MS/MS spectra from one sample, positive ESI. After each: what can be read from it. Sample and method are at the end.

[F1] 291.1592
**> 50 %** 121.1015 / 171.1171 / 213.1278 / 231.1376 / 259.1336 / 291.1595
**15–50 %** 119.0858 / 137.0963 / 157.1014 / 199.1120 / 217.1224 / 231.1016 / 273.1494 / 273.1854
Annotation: Ion formula C17H23O4+; adduct and structure open. Confidence 1.00. Retention time: 566 s.
Peak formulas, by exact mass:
  291.1595 C17H23O4+ precursor
  273.1494 C17H21O3+ (H2O lost)
  259.1336 C16H19O3+ (CH4O lost)
  231.1016 C14H15O3+ (C3H8O lost)
  217.1224 C14H17O2+ (C3H6O2 lost)
  213.1278 C15H17O+ (C2H6O3 lost)
  199.1120 C14H15O+ (C3H8O3 lost)
  171.1171 C13H15+ (C4H8O4 lost)
  157.1014 C12H13+ (C5H10O4 lost)
  137.0963 C9H13O+ (C8H10O3 lost)
  121.1015 C9H13+ (C8H10O4 lost)
  119.0858 C9H11+ (C8H12O4 lost)

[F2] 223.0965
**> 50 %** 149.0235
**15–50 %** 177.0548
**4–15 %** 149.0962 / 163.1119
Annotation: Tentatively Diethyl phthalate, CCOC(=O)c1ccccc1C(=O)OCC or a related isomer (C12H14O4, [M+H]+). Confidence 0.59. Retention time: 537 s.
Peak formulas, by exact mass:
  177.0548 C10H9O3+ (C2H6O lost)
  149.0962 C10H13O+ (C2H2O3 lost)
  149.0235 C8H5O3+ (C4H10O lost)
Ranked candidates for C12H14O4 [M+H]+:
  0.46 Diethyl phthalate, CCOC(=O)c1ccccc1C(=O)OCC
  0.54 something else

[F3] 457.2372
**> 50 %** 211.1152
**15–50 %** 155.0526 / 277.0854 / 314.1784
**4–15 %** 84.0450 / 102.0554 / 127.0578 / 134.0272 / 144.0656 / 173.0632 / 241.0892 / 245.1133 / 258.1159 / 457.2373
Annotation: Fragments with one fitting formula: 144.0656 C6H10NO3+, 102.0554 C4H8NO2+, 84.0450 C4H6NO+. Candidate ion formulas, none certain: C22H37N2O6S+ (89% of fragment height). Retention time: 548 s.

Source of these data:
Source given for the study: environmental samples
Instrument: Q Exactive
Study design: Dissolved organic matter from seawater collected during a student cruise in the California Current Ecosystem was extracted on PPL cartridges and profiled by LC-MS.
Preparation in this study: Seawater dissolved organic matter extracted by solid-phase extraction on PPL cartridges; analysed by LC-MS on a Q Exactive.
Extract: solid-phase extraction, PPL cartridge
Material: seawater dissolved organic matter
Setting: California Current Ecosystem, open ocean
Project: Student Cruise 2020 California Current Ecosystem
Tags: DOM, Ocean, CCE
